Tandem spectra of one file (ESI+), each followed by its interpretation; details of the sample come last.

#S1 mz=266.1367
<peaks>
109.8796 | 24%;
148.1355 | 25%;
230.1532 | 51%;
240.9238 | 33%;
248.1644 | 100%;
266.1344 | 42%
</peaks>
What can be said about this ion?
Tentative composition C12H21NNaO4+. Another ion of the same compound would help confirm this. Some main peaks are unassigned, so the spectrum may be mixed. RT = 2.4 min Energy setting: 35.

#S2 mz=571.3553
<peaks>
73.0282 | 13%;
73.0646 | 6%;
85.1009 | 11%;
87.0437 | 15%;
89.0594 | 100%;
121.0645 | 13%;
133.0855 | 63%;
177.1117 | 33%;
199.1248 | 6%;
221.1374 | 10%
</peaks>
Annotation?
No annotation. The spectrum may be mixed. RT = 2.3 min Energy setting: 35.

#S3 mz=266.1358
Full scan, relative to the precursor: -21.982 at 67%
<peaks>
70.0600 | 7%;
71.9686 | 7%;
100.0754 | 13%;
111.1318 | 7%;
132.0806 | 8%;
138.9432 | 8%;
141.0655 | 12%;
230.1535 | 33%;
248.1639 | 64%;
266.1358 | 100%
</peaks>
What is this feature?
Ion formula C12H21NNaO4+; adduct and structure open. Another ion of the same compound would help confirm this. RT = 2.3 min Energy setting: 35.

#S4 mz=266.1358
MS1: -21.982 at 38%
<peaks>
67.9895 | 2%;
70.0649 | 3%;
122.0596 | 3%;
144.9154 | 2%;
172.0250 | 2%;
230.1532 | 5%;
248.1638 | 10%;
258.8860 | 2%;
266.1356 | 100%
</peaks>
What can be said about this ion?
Ion formula C12H21NNaO4+; adduct and structure open. Another ion of the same compound would help confirm this. RT = 2.2 min Energy setting: 35.

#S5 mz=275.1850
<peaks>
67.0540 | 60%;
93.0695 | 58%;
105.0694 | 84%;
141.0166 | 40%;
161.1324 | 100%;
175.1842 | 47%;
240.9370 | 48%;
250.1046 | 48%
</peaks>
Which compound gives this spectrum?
Tentative composition C14H27O5+. The spectrum may be mixed. RT = 2.4 min Energy setting: 35.
Chance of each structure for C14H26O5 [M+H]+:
CCCC(O)C=CC1C(O)CC(O)C1CC(O)CO 20%
COC1OC2C(CO)C1CCCCCCC2(O)CO 3%
none of these 77%

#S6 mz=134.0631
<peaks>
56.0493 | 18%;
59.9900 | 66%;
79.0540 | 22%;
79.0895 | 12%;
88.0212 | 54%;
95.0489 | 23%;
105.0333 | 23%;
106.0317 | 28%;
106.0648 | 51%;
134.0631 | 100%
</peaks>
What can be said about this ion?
Ion C5H12NOS+, likely [M+H]+ of C5H11NOS; structure open. A better scan would help confirm this. RT = 2.4 min Energy setting: 35.

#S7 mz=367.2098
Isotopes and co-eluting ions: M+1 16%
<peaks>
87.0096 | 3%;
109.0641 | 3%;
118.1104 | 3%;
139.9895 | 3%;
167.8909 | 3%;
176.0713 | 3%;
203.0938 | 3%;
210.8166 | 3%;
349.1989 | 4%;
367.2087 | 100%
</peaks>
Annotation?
Tentative composition C18H32NaO6+. A better scan would help confirm this. RT = 2.4 min Energy setting: 35.

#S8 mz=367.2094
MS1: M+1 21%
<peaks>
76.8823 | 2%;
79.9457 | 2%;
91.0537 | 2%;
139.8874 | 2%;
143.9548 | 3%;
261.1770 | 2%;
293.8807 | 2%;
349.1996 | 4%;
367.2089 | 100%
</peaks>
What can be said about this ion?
Tentative composition C18H32NaO6+. A better scan would help confirm this. RT = 2.4 min Energy setting: 35.

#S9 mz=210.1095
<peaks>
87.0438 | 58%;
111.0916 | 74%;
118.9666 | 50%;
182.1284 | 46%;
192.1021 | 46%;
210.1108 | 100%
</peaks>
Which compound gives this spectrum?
Tentative composition C9H17NNaO3+. Another ion of the same compound would help confirm this. The spectrum may be mixed. RT = 2.4 min Energy setting: 35.

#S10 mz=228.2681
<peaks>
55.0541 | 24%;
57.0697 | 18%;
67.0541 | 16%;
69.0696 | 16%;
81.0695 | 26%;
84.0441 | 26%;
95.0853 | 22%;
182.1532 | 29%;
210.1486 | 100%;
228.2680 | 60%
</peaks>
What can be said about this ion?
Tentative composition C15H34N+. The spectrum may be mixed. RT = 2.3 min Energy setting: 35.

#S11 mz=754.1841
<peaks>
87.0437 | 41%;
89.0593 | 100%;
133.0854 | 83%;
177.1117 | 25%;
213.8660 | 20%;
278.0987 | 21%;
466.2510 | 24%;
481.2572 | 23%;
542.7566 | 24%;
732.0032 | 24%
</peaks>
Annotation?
Unassigned. RT = 2.5 min Energy setting: 35.

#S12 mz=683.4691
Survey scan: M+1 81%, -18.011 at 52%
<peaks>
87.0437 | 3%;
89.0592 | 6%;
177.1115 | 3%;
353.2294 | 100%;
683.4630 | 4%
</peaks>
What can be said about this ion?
Tentative composition C36H68NaO10+. RT = 2.2 min Energy setting: 35.

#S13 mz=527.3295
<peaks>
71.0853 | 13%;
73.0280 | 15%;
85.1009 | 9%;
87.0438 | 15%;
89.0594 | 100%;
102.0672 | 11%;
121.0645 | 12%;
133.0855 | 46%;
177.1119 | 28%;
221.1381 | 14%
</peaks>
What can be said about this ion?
No confident match or formula. The spectrum may be mixed. RT = 2.2 min Energy setting: 35.

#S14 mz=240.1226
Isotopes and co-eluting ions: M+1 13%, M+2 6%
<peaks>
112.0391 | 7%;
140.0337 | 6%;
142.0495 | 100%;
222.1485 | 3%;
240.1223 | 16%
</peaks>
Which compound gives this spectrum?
[M+H]+ of C12H17NO4; best candidate, uncertain: Dihydroisoflavipucine, Cc1cc2c(c(=O)[nH]1)OC(C(O)CC(C)C)O2. Class: Pyridines and derivatives. RT = 2.4 min Energy setting: 35.
Chance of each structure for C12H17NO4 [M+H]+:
Dihydroisoflavipucine, Cc1cc2c(c(=O)[nH]1)OC(C(O)CC(C)C)O2 63%
none of these 37%

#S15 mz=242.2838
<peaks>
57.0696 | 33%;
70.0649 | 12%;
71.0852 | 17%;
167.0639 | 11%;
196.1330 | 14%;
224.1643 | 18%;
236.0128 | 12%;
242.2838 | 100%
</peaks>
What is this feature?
Ion formula C16H36N+; adduct and structure open. RT = 2.2 min Energy setting: 35.

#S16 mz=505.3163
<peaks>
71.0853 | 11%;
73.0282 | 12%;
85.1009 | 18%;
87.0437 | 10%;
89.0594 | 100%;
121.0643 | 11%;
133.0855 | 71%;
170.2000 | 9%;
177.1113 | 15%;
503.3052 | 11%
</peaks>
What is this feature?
Formula candidates: C29H45O7+ (score 0.19, explains 82%). RT = 2.3 min Energy setting: 35.

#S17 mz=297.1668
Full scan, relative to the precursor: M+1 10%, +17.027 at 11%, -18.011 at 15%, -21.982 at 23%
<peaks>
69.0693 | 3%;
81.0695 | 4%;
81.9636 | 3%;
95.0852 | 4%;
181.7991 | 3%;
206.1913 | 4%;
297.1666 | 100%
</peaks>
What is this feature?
Ion C14H26NaO5+, likely [M+Na]+ of C14H26O5; structure open. Another ion of the same compound would help confirm this. RT = 2.3 min Energy setting: 35.

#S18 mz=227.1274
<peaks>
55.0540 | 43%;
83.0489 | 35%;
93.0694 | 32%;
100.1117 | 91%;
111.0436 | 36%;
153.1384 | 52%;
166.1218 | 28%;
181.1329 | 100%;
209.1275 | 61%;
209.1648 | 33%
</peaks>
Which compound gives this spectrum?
Ion formula C12H19O4+; adduct and structure open. A better scan would help confirm this. Some main peaks are unassigned, so the spectrum may be mixed. The spectrum may be mixed. RT = 2.2 min Energy setting: 35.

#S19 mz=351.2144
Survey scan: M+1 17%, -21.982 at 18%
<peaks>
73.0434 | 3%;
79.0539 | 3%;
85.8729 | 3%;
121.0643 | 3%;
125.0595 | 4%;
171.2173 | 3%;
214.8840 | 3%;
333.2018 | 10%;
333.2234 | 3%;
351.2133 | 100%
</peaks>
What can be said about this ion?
Tentative composition C18H32NaO5+. Another ion of the same compound would help confirm this. RT = 2.2 min Energy setting: 35.

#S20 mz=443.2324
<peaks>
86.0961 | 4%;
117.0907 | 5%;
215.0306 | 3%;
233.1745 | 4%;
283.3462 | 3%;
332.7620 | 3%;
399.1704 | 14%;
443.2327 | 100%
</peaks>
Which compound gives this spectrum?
Ion formula C28H31N2O3+; adduct and structure open. RT = 2.5 min Energy setting: 35.

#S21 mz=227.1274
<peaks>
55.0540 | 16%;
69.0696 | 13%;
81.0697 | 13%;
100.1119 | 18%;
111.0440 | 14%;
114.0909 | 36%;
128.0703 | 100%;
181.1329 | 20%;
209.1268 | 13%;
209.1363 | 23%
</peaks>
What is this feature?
Tentative composition C12H19O4+. A better scan would help confirm this. Some main peaks are unassigned, so the spectrum may be mixed. The spectrum may be mixed. RT = 2.3 min Energy setting: 35.

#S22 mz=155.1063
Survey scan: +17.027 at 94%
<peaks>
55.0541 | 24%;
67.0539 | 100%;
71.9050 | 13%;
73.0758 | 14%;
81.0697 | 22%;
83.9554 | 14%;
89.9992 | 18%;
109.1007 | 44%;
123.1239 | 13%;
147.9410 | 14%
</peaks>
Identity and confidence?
Ion C9H15O2+, likely [M+H]+ of C9H14O2; structure open. RT = 2.2 min Energy setting: 35.

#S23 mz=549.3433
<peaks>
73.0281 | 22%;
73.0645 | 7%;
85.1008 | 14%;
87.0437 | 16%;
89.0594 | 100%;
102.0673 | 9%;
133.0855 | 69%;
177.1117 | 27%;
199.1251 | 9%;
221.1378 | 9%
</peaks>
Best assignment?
Formula candidates: C31H49O8+ (score 0.14, explains 75%). RT = 2.3 min Energy setting: 35.

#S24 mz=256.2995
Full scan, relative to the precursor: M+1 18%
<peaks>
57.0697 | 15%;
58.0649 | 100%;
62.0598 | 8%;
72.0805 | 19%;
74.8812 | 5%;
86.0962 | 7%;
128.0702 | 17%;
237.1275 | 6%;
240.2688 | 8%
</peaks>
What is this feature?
Ion C17H38N+, likely [M]+ of C17H38N; structure open. Class: Organonitrogen compounds. RT = 2.3 min Energy setting: 35.
Chance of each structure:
Trimethyltetradecylammonium, CCCCCCCCCCCCCC[N+](C)(C)C as [M]+ 25%
N,N-dimethylpentadecan-1-amine, CCCCCCCCCCCCCCCN(C)C as [M+H]+ 3%
none of these 72%

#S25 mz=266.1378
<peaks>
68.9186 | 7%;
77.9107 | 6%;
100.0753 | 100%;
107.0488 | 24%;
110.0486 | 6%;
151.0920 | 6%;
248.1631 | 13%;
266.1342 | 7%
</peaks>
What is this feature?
No annotation. The spectrum may be mixed. RT = 2.5 min Energy setting: 35.

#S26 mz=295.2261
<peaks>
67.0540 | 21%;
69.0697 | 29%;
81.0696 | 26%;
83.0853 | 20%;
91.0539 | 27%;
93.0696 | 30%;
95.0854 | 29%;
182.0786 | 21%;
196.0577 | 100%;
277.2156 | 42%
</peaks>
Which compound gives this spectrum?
Assigned ions: 277.2156 C18H29O2+, 95.0854 C7H11+, 93.0696 C7H9+, 69.0697 C5H9+. Ion formula C18H31O3+; adduct and structure open. The spectrum may be mixed. RT = 2.3 min Energy setting: 35.

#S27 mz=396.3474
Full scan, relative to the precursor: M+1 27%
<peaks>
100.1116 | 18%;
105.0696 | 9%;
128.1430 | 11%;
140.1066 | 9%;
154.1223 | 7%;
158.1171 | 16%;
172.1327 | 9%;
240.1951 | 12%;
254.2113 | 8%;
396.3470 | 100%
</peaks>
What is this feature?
Ion C24H46NO3+, likely [M+H]+ of C24H45NO3; structure open. A better scan would help confirm this. RT = 2.4 min Energy setting: 35.
Chance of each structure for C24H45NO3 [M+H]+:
4-[(hexadecanoylamino)methyl]cyclohexane-1-carboxylic acid, CCCCCCCCCCCCCCCC(=O)NCC1CCC(C(=O)O)CC1 19%
none of these 81%

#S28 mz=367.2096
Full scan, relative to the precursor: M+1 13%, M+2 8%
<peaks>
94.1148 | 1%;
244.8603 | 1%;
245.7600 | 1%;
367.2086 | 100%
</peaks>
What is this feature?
Tentative composition C18H32NaO6+. A better scan would help confirm this. RT = 2.3 min Energy setting: 35.

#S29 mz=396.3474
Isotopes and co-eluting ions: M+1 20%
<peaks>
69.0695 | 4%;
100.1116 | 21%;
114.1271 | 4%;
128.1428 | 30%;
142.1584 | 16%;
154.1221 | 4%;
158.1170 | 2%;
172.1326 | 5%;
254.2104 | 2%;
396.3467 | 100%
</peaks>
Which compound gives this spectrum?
Ion C24H46NO3+, likely [M+H]+ of C24H45NO3; structure open. A better scan would help confirm this. RT = 2.3 min Energy setting: 35.
Chance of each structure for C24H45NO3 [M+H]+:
4-[(hexadecanoylamino)methyl]cyclohexane-1-carboxylic acid, CCCCCCCCCCCCCCCC(=O)NCC1CCC(C(=O)O)CC1 19%
none of these 81%

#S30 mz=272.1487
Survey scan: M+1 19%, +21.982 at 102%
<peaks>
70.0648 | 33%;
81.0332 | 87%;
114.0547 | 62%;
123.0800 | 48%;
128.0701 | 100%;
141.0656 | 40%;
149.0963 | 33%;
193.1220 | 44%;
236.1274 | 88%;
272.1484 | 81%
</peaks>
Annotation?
Ion C13H22NO5+, likely [M+H]+ of C13H21NO5; structure open. A better scan would help confirm this. RT = 2.4 min Energy setting: 35.

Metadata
Mass spectrometer: Obitrap ID-X Tribrid
Study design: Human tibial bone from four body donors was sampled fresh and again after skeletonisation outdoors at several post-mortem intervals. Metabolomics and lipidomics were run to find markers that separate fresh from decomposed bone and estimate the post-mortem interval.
Sample metadata: method: HILIC, positive ESI, metabolomics; run type: pooled QC; material: Bone
Dataset: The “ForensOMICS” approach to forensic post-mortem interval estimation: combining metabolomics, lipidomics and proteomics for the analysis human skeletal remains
